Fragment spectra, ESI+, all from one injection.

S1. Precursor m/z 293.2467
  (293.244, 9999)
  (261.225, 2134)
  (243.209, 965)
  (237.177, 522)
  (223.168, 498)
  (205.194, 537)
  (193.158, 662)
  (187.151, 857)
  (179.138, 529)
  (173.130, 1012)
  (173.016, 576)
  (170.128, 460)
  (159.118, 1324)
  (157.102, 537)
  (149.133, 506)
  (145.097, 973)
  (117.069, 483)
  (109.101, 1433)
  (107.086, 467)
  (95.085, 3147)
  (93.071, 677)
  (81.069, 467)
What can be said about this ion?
A weak lead: FA 18:3 methyl ester, C19H32O2, [M+H]+. RT 411 s.

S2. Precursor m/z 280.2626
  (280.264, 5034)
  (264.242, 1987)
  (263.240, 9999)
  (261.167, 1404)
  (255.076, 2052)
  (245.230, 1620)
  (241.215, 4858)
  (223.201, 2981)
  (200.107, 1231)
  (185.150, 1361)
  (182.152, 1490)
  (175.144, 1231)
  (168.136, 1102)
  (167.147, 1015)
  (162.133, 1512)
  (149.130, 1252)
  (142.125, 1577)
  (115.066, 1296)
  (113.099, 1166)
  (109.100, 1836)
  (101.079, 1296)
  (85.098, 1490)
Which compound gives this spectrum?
Best ion formula, uncertain: C18H34NO+. Much of the strong signal is not assigned to this ion. RT 412 s.

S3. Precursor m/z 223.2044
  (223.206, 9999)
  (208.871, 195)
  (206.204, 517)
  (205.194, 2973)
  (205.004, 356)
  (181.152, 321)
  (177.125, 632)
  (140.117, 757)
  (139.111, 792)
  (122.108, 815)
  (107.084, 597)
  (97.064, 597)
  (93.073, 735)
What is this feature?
Mass differences fit H2O to 205.194. Ion C15H27O+, likely [M+H]+ of C15H26O; structure open. RT 412 s.
Ranked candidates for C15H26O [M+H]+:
- 43% Guaiol(-), CC1CCC(C(C)(C)O)CC2=C1CCC2C
- 3% CC1CCC2(O)C1=CC(C)(C)CC2C(C)C
- 54% something else

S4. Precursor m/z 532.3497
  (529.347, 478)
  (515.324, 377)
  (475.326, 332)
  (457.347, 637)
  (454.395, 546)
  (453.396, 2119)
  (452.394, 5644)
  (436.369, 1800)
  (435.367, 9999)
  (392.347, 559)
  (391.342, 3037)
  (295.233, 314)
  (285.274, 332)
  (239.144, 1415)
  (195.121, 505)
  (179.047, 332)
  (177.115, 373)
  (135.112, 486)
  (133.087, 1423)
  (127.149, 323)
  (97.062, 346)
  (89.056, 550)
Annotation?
Mass differences fit SO3 to 452.394. Assigned ions: 435.367 C24H51O6+, 391.342 C22H47O5+. Tentatively CCCCCCCCCCCCCCOCCOCCOCCOCCOCCOS(=O)(=O)O or a related isomer (C24H50O9S, [M+NH4]+). RT 412 s.
Ranked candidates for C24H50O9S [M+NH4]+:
- 51% CCCCCCCCCCCCCCOCCOCCOCCOCCOCCOS(=O)(=O)O
- 49% something else

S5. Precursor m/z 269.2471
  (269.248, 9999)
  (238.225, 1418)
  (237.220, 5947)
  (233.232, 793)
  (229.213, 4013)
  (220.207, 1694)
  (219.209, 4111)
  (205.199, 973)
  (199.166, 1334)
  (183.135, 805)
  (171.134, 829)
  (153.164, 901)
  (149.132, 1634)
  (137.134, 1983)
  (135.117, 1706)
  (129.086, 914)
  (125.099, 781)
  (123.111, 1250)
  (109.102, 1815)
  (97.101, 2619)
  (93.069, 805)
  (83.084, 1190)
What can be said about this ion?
Mass differences fit CH4O to 237.220. Ion C17H33O2+, likely [M+H]+ of C17H32O2; structure open. RT 412 s.

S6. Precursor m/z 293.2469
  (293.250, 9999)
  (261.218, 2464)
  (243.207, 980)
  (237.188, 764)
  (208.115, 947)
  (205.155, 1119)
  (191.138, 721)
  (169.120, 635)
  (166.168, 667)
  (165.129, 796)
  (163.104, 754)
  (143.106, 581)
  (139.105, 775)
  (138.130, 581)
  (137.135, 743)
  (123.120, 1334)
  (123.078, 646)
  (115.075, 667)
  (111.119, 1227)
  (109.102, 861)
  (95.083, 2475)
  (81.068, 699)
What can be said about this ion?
Ion formula C19H33O2+; adduct and structure open. RT 413 s.

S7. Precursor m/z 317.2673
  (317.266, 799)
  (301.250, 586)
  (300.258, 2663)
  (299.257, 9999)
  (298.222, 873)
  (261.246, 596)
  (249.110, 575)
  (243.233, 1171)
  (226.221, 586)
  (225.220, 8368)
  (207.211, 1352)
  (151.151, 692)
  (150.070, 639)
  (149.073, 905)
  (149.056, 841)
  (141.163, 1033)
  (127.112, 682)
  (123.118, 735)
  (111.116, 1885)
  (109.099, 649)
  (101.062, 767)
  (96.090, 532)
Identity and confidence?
Mass differences fit H2O to 299.257. Peaks explained: 299.257 C18H35O3+, 243.233 C15H31O2+, 225.220 C15H29O+, 207.211 C15H27+, 141.163 C10H21+, 111.116 C8H15+. Probably MG 15:0, C18H36O4, as [M+H]+. RT 413 s.

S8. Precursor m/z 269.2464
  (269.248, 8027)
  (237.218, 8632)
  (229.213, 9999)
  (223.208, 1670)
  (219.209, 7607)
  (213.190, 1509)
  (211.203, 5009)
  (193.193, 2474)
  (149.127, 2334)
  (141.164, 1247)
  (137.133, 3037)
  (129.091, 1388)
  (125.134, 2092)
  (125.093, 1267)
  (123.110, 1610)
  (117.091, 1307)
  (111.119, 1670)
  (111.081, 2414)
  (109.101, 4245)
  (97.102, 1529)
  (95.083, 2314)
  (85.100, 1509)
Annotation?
Ion formula C17H33O2+; adduct and structure open. RT 413 s.

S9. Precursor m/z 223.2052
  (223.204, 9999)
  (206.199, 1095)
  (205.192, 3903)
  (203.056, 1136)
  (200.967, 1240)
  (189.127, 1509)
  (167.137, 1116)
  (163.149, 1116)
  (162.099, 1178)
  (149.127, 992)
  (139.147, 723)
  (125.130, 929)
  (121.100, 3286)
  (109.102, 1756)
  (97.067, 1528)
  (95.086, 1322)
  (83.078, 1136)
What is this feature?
Peaks explained: 121.100 C9H13+, 109.102 C8H13+, 95.086 C7H11+. Ion C15H27O+, likely [M+H]+ of C15H26O; structure open. RT 414 s.

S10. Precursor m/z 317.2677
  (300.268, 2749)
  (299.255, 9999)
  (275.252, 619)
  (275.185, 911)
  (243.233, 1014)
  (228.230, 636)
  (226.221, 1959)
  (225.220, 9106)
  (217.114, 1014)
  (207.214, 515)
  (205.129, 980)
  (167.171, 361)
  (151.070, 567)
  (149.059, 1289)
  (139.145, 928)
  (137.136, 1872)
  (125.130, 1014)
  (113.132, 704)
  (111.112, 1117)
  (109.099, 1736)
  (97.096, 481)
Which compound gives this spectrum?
A weak lead: MG 15:0, C18H36O4, [M+H]+. This scan alone may not settle the call. RT 415 s.

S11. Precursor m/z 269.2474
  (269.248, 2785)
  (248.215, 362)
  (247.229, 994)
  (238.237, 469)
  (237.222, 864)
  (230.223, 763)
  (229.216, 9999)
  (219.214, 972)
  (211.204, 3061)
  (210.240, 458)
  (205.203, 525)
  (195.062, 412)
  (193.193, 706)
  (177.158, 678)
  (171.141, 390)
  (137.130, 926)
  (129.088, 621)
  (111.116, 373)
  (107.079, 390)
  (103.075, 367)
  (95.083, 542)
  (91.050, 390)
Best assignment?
Ion C17H33O2+, likely [M+H]+ of C17H32O2; structure open. This scan alone may not settle the call. RT 415 s.

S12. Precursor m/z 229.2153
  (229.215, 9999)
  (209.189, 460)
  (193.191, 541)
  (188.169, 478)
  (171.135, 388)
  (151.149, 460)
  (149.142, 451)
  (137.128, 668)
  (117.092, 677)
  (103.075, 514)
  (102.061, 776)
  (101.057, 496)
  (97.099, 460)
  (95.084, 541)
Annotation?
Peaks explained: 117.092 C6H13O2+, 103.075 C5H11O2+. Ion formula C14H29O2+; adduct and structure open. May be an in-source fragment. RT 416 s.

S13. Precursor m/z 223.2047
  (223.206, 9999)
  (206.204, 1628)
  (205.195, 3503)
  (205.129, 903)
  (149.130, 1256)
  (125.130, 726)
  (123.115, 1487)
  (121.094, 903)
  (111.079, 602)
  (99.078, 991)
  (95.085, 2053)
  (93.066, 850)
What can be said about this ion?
Mass differences fit H2O to 205.195. Ion formula C15H27O+; adduct and structure open. This scan alone may not settle the call. RT 416 s.

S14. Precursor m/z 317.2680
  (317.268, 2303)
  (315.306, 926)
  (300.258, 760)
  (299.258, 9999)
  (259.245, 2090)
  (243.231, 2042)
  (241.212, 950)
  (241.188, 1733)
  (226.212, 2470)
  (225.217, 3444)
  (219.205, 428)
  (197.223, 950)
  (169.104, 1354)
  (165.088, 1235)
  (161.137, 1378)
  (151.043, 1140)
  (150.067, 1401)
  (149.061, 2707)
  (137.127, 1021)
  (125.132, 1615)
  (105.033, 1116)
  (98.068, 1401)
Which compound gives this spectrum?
Mass differences fit H2O to 299.258. A weak lead: MG 15:0, C18H36O4, [M+H]+. RT 416 s.

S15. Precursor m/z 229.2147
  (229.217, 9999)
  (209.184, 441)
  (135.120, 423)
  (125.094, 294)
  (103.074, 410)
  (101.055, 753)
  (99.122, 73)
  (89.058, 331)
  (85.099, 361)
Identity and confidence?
Best ion formula, uncertain: C14H29O2+. May be an in-source fragment. RT 417 s.

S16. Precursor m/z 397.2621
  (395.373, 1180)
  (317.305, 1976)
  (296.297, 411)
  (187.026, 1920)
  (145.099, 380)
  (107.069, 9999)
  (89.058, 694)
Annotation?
Mass differences fit SO3 to 317.305. Best ion formula, uncertain: C19H41O6S+. This scan alone may not settle the call. RT 421 s.
Ranked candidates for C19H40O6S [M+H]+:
- 11% CCCCCCCCCCCC(CCS(=O)(=O)O)COCCOCCO
- 89% something else

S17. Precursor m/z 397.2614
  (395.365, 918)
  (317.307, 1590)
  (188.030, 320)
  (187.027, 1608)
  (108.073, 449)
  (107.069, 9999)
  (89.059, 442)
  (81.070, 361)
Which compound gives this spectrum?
Mass differences fit SO3 to 317.307. Peaks explained: 317.307 C19H41O3+, 187.027 C4H11O6S+, 107.069 C4H11O3+. Tentatively 2-(2-pentadecoxyethoxy)ethyl hydrogen sulfate, CCCCCCCCCCCCCCCOCCOCCOS(=O)(=O)O or a related isomer (C19H40O6S, [M+H]+). RT 423 s.
Ranked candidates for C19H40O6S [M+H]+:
- 60% 2-(2-pentadecoxyethoxy)ethyl hydrogen sulfate, CCCCCCCCCCCCCCCOCCOCCOS(=O)(=O)O
- 40% something else

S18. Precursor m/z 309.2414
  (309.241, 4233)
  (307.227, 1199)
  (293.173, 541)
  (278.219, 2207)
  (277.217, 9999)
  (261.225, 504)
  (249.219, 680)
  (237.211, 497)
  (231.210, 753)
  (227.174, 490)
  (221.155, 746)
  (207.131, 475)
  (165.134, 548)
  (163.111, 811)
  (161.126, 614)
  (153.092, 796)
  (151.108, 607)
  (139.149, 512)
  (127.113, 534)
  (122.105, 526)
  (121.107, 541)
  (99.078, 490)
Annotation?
Mass differences fit CH4O to 277.217. Ion C19H33O3+, likely [M+H]+ of C19H32O3; structure open. RT 423 s.

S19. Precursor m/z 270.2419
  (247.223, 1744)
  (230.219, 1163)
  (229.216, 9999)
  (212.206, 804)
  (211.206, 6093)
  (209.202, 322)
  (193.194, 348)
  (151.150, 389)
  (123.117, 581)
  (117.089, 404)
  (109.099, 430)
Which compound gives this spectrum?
Main product ions: 229.216 C14H29O2+, 211.206 C14H27O+, 123.117 C9H15+. Best ion formula, uncertain: C16H32NO2+. RT 423 s.

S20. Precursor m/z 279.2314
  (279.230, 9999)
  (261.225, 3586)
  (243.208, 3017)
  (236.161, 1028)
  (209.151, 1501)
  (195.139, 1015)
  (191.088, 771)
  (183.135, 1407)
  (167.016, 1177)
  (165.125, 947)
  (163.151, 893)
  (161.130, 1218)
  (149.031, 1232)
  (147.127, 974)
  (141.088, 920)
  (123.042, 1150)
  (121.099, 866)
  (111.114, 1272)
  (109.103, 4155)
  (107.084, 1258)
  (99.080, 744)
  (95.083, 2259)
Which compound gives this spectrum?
Ion formula C18H31O2+; adduct and structure open. Much of the strong signal is not assigned to this ion. RT 424 s.

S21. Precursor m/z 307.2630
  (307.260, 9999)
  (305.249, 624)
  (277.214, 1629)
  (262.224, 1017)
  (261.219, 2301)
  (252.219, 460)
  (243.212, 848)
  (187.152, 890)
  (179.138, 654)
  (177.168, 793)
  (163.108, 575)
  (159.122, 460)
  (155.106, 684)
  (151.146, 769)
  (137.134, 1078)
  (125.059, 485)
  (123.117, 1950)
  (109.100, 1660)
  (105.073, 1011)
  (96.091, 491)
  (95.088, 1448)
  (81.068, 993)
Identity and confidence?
Peaks explained: 261.219 C18H29O+, 123.117 C9H15+, 109.100 C8H13+. A weak lead: FA 18:3 ethyl ester, C20H34O2, [M+H]+. RT 425 s.

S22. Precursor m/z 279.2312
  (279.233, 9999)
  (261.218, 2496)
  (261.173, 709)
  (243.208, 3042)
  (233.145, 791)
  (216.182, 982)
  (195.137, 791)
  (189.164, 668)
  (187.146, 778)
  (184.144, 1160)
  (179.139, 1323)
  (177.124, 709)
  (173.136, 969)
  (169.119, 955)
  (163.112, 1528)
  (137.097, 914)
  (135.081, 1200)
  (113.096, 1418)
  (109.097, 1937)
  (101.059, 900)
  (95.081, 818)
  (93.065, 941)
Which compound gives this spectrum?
Assigned ions: 163.112 C11H15O+, 135.081 C9H11O+, 113.096 C7H13O+. Ion formula C18H31O2+; adduct and structure open. RT 426 s.

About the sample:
Sample origin: Homo sapiens
Acquired on: maXis
Study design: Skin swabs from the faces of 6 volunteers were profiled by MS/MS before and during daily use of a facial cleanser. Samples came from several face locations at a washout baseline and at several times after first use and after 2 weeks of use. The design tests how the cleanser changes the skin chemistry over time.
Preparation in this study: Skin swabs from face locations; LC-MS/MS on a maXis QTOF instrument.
This injection: material: facial skin swab; time: day 1, 0 hours after first use; treatment: Colgate facial cleanser
Study: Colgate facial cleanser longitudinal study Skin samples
Tags: Facial cleanser, skin, temporal
Repository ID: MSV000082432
